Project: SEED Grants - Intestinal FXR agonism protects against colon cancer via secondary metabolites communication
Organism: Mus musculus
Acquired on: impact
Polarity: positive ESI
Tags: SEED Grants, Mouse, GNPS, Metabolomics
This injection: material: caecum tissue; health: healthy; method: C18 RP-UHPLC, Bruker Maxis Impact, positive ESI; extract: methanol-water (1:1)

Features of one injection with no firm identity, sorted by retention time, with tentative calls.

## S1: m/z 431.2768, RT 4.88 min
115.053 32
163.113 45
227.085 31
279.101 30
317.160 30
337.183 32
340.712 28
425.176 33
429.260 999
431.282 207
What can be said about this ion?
Composition C24H40NaO5+; not identified further. A better scan would help confirm this.

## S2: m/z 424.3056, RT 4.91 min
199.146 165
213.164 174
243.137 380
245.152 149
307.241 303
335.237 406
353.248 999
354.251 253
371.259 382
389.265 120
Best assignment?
Composition C24H42NO5+; not identified further.

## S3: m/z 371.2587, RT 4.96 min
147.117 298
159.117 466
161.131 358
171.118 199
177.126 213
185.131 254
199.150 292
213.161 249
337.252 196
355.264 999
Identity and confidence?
Composition C24H35O3+; not identified further. A better scan would help confirm this.

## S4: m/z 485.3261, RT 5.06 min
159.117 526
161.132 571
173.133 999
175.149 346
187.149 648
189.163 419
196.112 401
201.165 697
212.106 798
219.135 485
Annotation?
Likely formula C30H44O5 ([M+H]+, ion C30H45O5+).

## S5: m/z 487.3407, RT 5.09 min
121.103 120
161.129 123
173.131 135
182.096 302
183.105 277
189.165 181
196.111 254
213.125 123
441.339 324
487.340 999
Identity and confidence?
Tentative composition C30H47O5+.

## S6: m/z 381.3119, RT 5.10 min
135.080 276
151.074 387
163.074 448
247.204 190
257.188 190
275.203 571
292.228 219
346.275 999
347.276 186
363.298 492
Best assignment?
Composition C22H41N2O3+; not identified further. A better scan would help confirm this.

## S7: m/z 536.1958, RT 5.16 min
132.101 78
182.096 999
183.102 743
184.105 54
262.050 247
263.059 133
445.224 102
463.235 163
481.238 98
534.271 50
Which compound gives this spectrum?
By mass alone: 132.101 C6H14NO2+.

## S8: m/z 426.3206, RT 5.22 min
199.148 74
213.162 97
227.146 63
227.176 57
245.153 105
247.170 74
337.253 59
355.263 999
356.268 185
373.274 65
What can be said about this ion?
[M+NH4]+ of C24H40O5; a weak lead is cholic acid, CC(CCC(=O)O)C1CCC2C3C(O)CC4CC(O)CCC4(C)C3CC(O)C12C or something close to it. Likely class: Steroids and steroid derivatives. A better scan would help confirm this.
Candidates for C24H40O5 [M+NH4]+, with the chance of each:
- Muricholic acid, CC(CCC(=O)O)C1CCC2C3C(O)C(O)C4CC(O)CCC4(C)C3CCC12C: 0.09
- cholic acid, CC(CCC(=O)O)C1CCC2C3C(O)CC4CC(O)CCC4(C)C3CC(O)C12C: 0.09
- CC(C(=O)O)C(C)C1CCC2C3C(O)CC4CC(O)CCC4(C)C3CC(O)C12C: 0.03
- something else: 0.79
Fragment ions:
- 199.148 C15H19+
- 355.263 C24H35O2+
- 373.274 C24H37O3+

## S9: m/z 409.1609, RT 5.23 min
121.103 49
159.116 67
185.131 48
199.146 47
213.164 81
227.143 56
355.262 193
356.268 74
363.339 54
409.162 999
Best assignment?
Tentative composition C22H26NaO6+. A better scan would help confirm this.

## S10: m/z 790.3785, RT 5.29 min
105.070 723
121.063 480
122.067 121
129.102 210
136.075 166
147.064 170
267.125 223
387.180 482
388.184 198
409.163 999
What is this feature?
Tentative composition C44H56NO12+. This ion alone may not settle the call.
Fragment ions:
- 105.070 C8H9+
- 136.075 C8H10NO+
- 147.064 C6H11O4+
- 267.125 C17H17NO2+•
- 387.180 C22H27O6+
- 409.163 C24H25O6+

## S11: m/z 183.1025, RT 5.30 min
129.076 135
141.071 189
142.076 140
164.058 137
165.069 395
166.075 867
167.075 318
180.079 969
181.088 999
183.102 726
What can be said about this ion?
Losses from the precursor: NH3 to 166.075.

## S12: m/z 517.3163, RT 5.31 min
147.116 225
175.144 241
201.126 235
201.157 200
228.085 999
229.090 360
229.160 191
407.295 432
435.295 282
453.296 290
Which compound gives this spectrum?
Composition C30H45O7+; not identified further. A better scan would help confirm this. Some main peaks are unassigned, so the spectrum may be mixed.

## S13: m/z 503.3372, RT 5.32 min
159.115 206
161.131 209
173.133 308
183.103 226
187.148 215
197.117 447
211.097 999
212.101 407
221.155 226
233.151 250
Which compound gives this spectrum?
Composition C30H47O6+; not identified further. A better scan would help confirm this.

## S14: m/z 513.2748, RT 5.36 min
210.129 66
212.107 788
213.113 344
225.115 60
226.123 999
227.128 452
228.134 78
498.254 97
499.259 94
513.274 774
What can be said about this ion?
Tentative composition C32H37N2O4+. A better scan would help confirm this.
Fragment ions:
- 212.107 C14H14NO+
- 226.123 C15H16NO+
- 499.259 C31H35N2O4+
- 513.274 C32H37N2O4+ (precursor)

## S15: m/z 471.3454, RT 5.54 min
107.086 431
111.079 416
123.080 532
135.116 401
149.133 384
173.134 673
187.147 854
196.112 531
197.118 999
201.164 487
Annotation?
Tentative composition C30H47O4+.
Fragment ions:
- 107.086 C8H11+
- 111.079 C7H11O+
- 123.080 C8H11O+
- 135.116 C10H15+
- 149.133 C11H17+
- 187.147 C14H19+
- 201.164 C15H21+

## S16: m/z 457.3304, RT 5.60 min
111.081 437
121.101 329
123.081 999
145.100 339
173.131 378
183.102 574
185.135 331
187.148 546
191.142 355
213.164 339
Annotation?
Composition C29H45O4+; not identified further. A better scan would help confirm this.
Candidates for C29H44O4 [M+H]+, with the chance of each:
- 30-Norhederagenin, C=C1CCC2(C(=O)O)CCC3(C)C(=CCC4C5(C)CCC(O)C(C)(CO)C5CCC43C)C2C1: 0.10
- something else: 0.90
Fragment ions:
- 111.081 C7H11O+
- 121.101 C9H13+
- 123.081 C8H11O+
- 145.100 C11H13+
- 173.131 C13H17+
- 183.102 C10H15O3+
- 187.148 C14H19+
- 191.142 C13H19O+
- 213.164 C16H21+

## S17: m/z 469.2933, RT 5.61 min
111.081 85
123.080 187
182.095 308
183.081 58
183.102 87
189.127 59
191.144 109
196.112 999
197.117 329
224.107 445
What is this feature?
Tentative composition C29H41O5+. A better scan would help confirm this. Some main peaks are unassigned, so the spectrum may be mixed.

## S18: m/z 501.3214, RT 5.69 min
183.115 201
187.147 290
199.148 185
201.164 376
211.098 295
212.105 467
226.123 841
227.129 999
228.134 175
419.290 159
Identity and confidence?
Composition C30H45O6+; not identified further. A better scan would help confirm this.

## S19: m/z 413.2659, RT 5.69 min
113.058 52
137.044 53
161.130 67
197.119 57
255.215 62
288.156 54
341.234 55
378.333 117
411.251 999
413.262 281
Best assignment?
Tentative composition C24H38NaO4+.

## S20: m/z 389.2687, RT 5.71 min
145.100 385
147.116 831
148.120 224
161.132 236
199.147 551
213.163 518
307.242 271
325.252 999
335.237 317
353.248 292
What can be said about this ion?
[M+H]+ of C24H36O4; best candidate, uncertain: 3,12-Diketocholanic acid, CC(CCC(=O)O)C1CCC2C3CCC4CC(=O)CCC4(C)C3CC(=O)C12C. Likely class: Steroids and steroid derivatives.
Candidates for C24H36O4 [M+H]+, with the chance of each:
- 3,12-Diketocholanic acid, CC(CCC(=O)O)C1CCC2C3CCC4CC(=O)CCC4(C)C3CC(=O)C12C: 0.68
- 7,12-Dioxo-5beta-cholan-24-oic acid, CC(CCC(=O)O)C1CCC2C3C(=O)CC4CCCCC4(C)C3CC(=O)C12C: 0.03
- something else: 0.29
Fragment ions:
- 145.100 C11H13+
- 147.116 C11H15+
- 161.132 C12H17+
- 199.147 C15H19+
- 213.163 C16H21+
- 307.242 C23H31+
- 325.252 C23H33O+
- 335.237 C24H31O+

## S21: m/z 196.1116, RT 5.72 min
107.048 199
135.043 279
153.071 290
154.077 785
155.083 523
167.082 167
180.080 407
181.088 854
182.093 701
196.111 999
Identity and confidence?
Composition C14H14N+; not identified further. A better scan would help confirm this.

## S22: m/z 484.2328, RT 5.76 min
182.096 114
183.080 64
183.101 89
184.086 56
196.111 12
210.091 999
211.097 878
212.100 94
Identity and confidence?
[M+H]+ of C28H29N5O3; a weak lead is CN(C(=O)Oc1cccc(-c2ccc(N3CCOCC3)cc2)c1)C1(c2ccnc(C#N)n2)CCCC1 or something close to it.
Fragment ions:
- 182.096 C13H12N+
- 183.080 C13H11O+
- 183.101 C10H15O3+
- 184.086 C11H10N3+
- 210.091 C14H12NO+
- 211.097 C12H11N4+

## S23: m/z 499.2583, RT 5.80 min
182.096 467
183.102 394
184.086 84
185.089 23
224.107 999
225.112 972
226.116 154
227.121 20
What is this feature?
Ranked ion formulas (unconfirmed): C23H39N4O6S+, score 0.25.

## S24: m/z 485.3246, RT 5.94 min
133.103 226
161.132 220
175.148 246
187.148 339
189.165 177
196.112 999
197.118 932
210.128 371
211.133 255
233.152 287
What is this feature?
Composition C30H45O5+; not identified further. A better scan would help confirm this.

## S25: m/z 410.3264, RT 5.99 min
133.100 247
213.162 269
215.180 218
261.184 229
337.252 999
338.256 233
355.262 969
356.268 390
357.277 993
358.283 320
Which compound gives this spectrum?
Composition C24H44NO4+; not identified further. A better scan would help confirm this. Some main peaks are unassigned, so the spectrum may be mixed.

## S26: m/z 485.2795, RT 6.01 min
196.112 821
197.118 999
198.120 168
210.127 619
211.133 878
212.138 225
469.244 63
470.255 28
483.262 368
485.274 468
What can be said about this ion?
Tentative composition C31H37N2O3+.
Candidates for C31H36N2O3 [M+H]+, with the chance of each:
- CN(C)c1ccc(-c2ccc(CN(C(=O)C3CCCCC3)C(Cc3ccccc3)C(=O)O)cc2)cc1 (in silico): 0.12
- something else: 0.88
Fragment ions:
- 196.112 C14H14N+
- 197.118 C11H17O3+
- 210.127 C15H16N+
- 211.133 C12H19O3+
- 485.274 C31H37N2O3+ (precursor)

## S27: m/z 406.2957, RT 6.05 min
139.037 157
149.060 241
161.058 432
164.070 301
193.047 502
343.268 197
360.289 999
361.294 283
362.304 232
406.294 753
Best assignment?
Tentative composition C24H40NO4+. A better scan would help confirm this.

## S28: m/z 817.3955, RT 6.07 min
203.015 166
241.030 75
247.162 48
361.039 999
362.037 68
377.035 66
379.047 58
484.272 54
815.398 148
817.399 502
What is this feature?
[M+Na]+ of C41H62O15; a weak lead is Betavulgaroside IV, CC1(C)CCC2(C(=O)O)CCC3(C)C(=CCC4C5(C)CCC(OC6OC(C(=O)O)C(O)C(OC(OCC(=O)O)C(O)C(=O)O)C6O)C(C)(C)C5CCC43C)C2C1 or something close to it. A better scan would help confirm this.
Candidates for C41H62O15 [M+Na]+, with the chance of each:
- Betavulgaroside IV, CC1(C)CCC2(C(=O)O)CCC3(C)C(=CCC4C5(C)CCC(OC6OC(C(=O)O)C(O)C(OC(OCC(=O)O)C(O)C(=O)O)C6O)C(C)(C)C5CCC43C)C2C1: 0.58
- something else: 0.42
Fragment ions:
- 203.015 C5H8NaO7+
- 241.030 C8H10NaO7+
- 361.039 C13H13O12+
- 379.047 C11H16NaO13+
- 817.399 C41H62NaO15+ (precursor)

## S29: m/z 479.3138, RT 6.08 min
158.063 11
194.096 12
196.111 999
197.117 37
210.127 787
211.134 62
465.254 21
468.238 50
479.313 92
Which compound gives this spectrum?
Composition C29H44NaO4+; not identified further. This ion alone may not settle the call. Some main peaks are unassigned, so the spectrum may be mixed.

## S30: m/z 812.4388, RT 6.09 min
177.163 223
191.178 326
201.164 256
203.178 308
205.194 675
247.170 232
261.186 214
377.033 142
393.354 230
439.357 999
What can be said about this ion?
Likely formula C41H62O15 ([M+NH4]+, ion C41H66NO15+). Likely class: Prenol lipids.
Candidates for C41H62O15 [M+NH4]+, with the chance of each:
- Betavulgaroside IV, CC1(C)CCC2(C(=O)O)CCC3(C)C(=CCC4C5(C)CCC(OC6OC(C(=O)O)C(O)C(OC(OCC(=O)O)C(O)C(=O)O)C6O)C(C)(C)C5CCC43C)C2C1: 0.48
- CC1C(OC2OC(C(=O)O)C(O)C(O)C2OC2OC(C(=O)O)C(O)C(O)C2O)CCC2(C)C1CCC1(C)C2CC=C2C3CC(C)(C(=O)O)CCC3(C)CCC21C: 0.09
- something else: 0.43
Fragment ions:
- 177.163 C13H21+
- 191.178 C14H23+
- 203.178 C15H23+
- 205.194 C15H25+
- 377.033 C13H13O13+
- 439.357 C30H47O2+

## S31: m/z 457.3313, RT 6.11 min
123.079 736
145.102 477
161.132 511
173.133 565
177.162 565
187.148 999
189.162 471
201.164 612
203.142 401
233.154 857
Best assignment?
Likely formula C29H44O4 ([M+H]+, ion C29H45O4+).
Candidates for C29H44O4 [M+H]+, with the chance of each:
- 30-Norhederagenin, C=C1CCC2(C(=O)O)CCC3(C)C(=CCC4C5(C)CCC(O)C(C)(CO)C5CCC43C)C2C1: 0.13
- CC1CCCC2(C(=O)O)CCC3(C)C(=CCC4C5(C)CC(O)C(=O)C(C)(C)C5CCC43C)C12: 0.04
- something else: 0.83
Fragment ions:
- 161.132 C12H17+
- 173.133 C13H17+
- 177.162 C13H21+
- 187.148 C14H19+
- 201.164 C15H21+
- 203.142 C14H19O+
- 233.154 C15H21O2+

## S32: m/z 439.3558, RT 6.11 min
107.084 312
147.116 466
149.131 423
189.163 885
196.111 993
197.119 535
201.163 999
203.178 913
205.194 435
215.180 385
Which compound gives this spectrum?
Composition C30H47O2+; not identified further. A better scan would help confirm this.
Fragment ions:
- 147.116 C11H15+
- 149.131 C11H17+
- 189.163 C14H21+
- 201.163 C15H21+
- 203.178 C15H23+
- 205.194 C15H25+

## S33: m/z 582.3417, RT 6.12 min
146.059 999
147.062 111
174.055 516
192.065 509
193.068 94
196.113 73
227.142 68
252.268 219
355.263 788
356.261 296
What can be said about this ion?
Likely formula C34H47NO7 ([M+H]+, ion C34H48NO7+). Likely class: Steroids and steroid derivatives. A better scan would help confirm this.
Candidates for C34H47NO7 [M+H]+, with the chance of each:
- CC(CCC(=O)O)C1CCC2C3C(O)CC4CC(OC(=O)CC5C(=O)Nc6ccccc65)CCC4(C)C3CC(O)C12C (in silico): 0.15
- something else: 0.85
Fragment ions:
- 146.059 C9H8NO+
- 174.055 C10H8NO2+
- 192.065 C10H10NO3+
- 196.113 C14H14N+
- 227.142 C16H19O+
- 252.268 C17H34N+
- 355.263 C24H35O2+

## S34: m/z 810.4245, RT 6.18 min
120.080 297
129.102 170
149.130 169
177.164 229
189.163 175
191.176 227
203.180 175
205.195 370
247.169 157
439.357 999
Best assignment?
Tentative composition C41H64NO15+. A better scan would help confirm this.
Fragment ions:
- 189.163 C14H21+
- 203.180 C15H23+
- 205.195 C15H25+
- 247.169 C16H23O2+
- 439.357 C30H47O2+
